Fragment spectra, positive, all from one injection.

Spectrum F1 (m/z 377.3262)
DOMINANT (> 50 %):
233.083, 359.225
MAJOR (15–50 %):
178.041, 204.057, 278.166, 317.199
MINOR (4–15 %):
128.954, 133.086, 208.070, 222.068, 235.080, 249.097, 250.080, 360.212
By mass alone: 133.086 C6H13O3+. RT 17.7 min.

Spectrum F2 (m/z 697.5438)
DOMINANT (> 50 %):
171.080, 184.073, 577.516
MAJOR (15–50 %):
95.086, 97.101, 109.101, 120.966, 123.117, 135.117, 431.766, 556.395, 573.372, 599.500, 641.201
By mass alone: 135.117 C10H15+, 123.117 C9H15+, 109.101 C8H13+, 97.101 C7H13+, 95.086 C7H11+. RT 19.9 min.

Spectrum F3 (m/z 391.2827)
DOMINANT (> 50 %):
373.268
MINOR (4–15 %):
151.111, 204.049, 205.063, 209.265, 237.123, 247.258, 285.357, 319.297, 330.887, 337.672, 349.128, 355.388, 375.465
Ion formula probably C24H39O4+. RT 18.4 min.

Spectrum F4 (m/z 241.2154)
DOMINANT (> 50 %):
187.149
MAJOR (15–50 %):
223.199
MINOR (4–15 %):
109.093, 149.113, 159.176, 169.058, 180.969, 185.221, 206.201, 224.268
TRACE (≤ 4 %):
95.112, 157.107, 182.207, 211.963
Ion formula probably C15H29O2+. Some main peaks are unassigned, so the spectrum may be mixed. RT 18.0 min.

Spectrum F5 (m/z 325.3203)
DOMINANT (> 50 %):
225.221 [C15H29O+], 253.215
MAJOR (15–50 %):
95.086 [C7H11+], 109.101 [C8H13+], 121.101 [C9H13+], 123.117 [C9H15+], 199.096, 217.194, 235.205, 269.174, 308.161
MINOR (4–15 %):
97.101 [C7H13+], 137.133 [C10H17+], 262.261
Ion formula probably C20H41N2O+. A better scan would help confirm this. Estimated probability 0.77. RT 19.4 min.

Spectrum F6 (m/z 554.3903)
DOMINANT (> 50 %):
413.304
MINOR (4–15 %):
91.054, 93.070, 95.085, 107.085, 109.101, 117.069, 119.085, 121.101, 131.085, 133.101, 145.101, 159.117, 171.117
By mass alone: 171.117 C13H15+, 159.117 C12H15+, 145.101 C11H13+, 133.101 C10H13+, 131.085 C10H11+, 121.101 C9H13+, 119.085 C9H11+, 117.069 C9H9+, 109.101 C8H13+, 107.085 C8H11+, 95.085 C7H11+, 93.070 C7H9+, 91.054 C7H7+. RT 18.1 min.

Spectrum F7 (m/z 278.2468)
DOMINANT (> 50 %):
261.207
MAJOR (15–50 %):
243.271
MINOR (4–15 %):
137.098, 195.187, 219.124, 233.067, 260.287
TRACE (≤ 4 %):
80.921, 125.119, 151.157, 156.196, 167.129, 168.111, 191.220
Ion formula C18H32NO+; adduct and structure open. A better scan would help confirm this. RT 17.6 min.

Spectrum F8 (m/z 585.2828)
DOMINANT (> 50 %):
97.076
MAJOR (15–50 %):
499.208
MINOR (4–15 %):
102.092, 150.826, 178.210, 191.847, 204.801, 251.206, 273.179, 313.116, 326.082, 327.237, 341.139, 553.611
By mass alone: 102.092 C5H12NO+, 97.076 C5H9N2+. RT 20.3 min.

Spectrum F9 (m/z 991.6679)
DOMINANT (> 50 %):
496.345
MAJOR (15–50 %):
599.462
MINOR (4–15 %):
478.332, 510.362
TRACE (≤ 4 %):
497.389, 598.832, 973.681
Ion formula C48H101N2O14P2+; adduct and structure open. A better scan would help confirm this. Estimated probability 0.97. RT 18.1 min.

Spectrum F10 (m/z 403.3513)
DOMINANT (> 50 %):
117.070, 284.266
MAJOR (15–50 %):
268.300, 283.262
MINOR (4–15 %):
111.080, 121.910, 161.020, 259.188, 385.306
By mass alone: 117.070 C9H9+, 111.080 C7H11O+. RT 18.9 min.

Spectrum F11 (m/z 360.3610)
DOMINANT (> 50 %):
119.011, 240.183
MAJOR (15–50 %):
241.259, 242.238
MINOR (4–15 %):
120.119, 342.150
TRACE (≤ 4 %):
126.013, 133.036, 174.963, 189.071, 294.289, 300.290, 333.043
Ion formula C25H46N+; adduct and structure open. A better scan would help confirm this. RT 18.9 min.

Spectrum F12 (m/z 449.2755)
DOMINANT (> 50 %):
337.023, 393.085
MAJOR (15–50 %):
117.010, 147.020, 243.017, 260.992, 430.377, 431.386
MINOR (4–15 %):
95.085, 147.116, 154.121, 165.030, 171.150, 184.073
By mass alone: 147.116 C11H15+, 95.085 C7H11+. RT 20.0 min.

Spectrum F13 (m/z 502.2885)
DOMINANT (> 50 %):
441.265, 459.236
MAJOR (15–50 %):
484.281 [C23H44NNaO6P+ loss of H2O]
MINOR (4–15 %):
443.357
TRACE (≤ 4 %):
441.955, 460.068
Ion formula probably C23H46NNaO7P+. A better scan would help confirm this. Estimated probability 0.80. RT 19.9 min.

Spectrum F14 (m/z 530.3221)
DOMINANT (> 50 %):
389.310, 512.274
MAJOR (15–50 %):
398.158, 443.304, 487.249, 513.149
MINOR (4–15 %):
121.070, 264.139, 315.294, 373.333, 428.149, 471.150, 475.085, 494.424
Ion formula probably C27H49NO7P+. RT 20.1 min.

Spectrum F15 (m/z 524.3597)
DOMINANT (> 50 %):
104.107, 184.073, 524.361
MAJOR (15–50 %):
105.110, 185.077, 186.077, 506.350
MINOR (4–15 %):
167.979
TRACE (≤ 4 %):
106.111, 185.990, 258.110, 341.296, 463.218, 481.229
Ion formula probably C26H53NO7P+. The selected precursor is its M+2 isotope peak. Estimated probability 0.81. RT 19.1 min.

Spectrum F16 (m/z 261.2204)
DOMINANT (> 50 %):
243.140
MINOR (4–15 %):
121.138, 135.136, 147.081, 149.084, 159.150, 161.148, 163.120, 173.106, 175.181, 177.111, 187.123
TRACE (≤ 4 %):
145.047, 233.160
Ion formula C18H29O+; adduct and structure open. A better scan would help confirm this. Some main peaks are unassigned, so the spectrum may be mixed. RT 17.8 min.

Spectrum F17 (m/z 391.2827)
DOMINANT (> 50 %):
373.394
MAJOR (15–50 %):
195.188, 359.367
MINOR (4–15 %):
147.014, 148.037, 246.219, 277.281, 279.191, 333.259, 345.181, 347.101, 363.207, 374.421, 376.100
Ion formula probably C24H39O4+. RT 20.6 min.

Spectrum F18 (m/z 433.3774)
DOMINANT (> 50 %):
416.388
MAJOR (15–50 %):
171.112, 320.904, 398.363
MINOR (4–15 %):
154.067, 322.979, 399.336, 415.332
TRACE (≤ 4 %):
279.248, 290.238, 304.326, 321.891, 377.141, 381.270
Ion formula probably C27H49N2O2+. A better scan would help confirm this. Some main peaks are unassigned, so the spectrum may be mixed. RT 19.8 min.

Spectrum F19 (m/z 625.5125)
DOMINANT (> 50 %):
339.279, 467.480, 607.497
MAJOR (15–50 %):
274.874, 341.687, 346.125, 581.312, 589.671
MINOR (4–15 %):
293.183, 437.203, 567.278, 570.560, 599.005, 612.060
Ion formula C36H69N2O6+; adduct and structure open. A better scan would help confirm this. RT 20.5 min.

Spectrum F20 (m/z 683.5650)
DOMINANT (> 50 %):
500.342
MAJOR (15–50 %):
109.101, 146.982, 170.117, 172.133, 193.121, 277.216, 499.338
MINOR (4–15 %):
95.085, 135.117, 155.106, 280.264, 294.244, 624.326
By mass alone: 172.133 C9H18NO2+, 155.106 C9H15O2+, 135.117 C10H15+, 109.101 C8H13+, 95.085 C7H11+. RT 20.1 min.

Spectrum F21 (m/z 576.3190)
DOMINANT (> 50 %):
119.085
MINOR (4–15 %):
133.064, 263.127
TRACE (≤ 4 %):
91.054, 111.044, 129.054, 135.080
By mass alone: 119.085 C9H11+. Ranked ion formulas (unconfirmed): C24H50NO14+ (100% of fragment height). RT 20.3 min.

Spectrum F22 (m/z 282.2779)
DOMINANT (> 50 %):
247.242 [C18H31+ loss of H2O + NH3], 282.279 [C18H36NO+ precursor]
MAJOR (15–50 %):
95.085 [C7H11+], 97.101 [C7H13+], 100.076 [C5H10NO+], 109.101 [C8H13+], 111.117 [C8H15+], 114.091 [C6H12NO+], 121.101 [C9H13+], 125.096 [C8H13O+], 128.107 [C7H14NO+], 135.117 [C10H15+], 149.132 [C11H17+], 265.253 [C18H33O+ loss of NH3]
A weak lead: FA 18:1 amide, C18H35NO, [M+H]+. Estimated probability 0.53. RT 20.6 min.

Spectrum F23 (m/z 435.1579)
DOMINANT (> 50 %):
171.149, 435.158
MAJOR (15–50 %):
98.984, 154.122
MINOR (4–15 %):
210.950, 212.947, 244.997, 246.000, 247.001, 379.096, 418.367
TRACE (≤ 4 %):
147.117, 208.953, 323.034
Neutral losses: C4H8 to 379.096. By mass alone: 171.149 C9H19N2O+, 154.122 C9H16NO+. RT 20.5 min.

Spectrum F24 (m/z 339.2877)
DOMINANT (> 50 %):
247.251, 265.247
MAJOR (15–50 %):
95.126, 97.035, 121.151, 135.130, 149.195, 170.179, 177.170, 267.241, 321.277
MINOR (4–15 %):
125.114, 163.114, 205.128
Ion formula probably C21H39O3+. Some main peaks are unassigned, so the spectrum may be mixed. RT 19.2 min.

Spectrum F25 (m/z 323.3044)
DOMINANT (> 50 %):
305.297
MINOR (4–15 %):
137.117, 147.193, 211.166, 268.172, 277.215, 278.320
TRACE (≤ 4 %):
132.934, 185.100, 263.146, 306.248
Ion formula C20H39N2O+; adduct and structure open. A better scan would help confirm this. RT 17.7 min.

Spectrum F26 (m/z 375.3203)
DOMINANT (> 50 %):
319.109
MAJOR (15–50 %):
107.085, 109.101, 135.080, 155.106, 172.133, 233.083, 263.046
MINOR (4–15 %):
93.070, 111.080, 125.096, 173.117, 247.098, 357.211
By mass alone: 173.117 C9H17O3+, 155.106 C9H15O2+, 125.096 C8H13O+, 111.080 C7H11O+, 109.101 C8H13+, 107.085 C8H11+, 93.070 C7H9+. RT 17.5 min.

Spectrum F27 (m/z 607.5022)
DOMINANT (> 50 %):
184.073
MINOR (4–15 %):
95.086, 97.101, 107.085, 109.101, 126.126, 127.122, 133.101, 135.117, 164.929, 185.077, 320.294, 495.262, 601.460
By mass alone: 135.117 C10H15+, 133.101 C10H13+, 109.101 C8H13+, 107.085 C8H11+, 97.101 C7H13+, 95.086 C7H11+. RT 17.8 min.

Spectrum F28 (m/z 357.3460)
DOMINANT (> 50 %):
115.039, 296.294 [C19H38NO+ loss of C2H7NO]
MINOR (4–15 %):
204.058, 206.074, 210.072, 231.160, 241.810, 245.227, 255.762, 263.236, 274.135, 280.262 [C18H34NO+ loss of C3H11NO], 286.007, 299.864
Ion formula probably C21H45N2O2+. Estimated probability 0.56. RT 19.5 min.
Ranked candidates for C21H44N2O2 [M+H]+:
3-(hexadecanoylamino)-N,N-dimethylpropan-1-amine oxide, CCCCCCCCCCCCCCCC(=O)NCCC[N+](C)(C)[O-], p=0.15
N-[3-(2-hydroxyethylamino)propyl]hexadecanamide, CCCCCCCCCCCCCCCC(=O)NCCCNCCO, p=0.06
not listed, p=0.79

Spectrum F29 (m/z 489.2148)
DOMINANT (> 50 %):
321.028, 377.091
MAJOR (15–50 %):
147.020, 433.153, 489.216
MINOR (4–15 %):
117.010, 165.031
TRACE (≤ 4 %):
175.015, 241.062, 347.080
Neutral losses: C4H8 to 433.153. Ranked ion formulas (unconfirmed): C23H39O7P2+ (100% of fragment height); C28H35NaO4P+ (100% of fragment height). RT 20.1 min.

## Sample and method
Sample origin: Mus musculus
Acquired on: LTQ Orbitrap Velos
Preparation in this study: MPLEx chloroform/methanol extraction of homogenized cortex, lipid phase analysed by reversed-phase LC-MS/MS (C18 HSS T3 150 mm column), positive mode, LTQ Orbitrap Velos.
Sample: strain: C57BL/6J; material: brain cortex; extract: MPLEx chloroform/methanol, lipid phase; method: LC-MS/MS lipidomics, positive mode, C18 150 mm; time: 6 days; treatment: West Nile virus E218A mutant
Study: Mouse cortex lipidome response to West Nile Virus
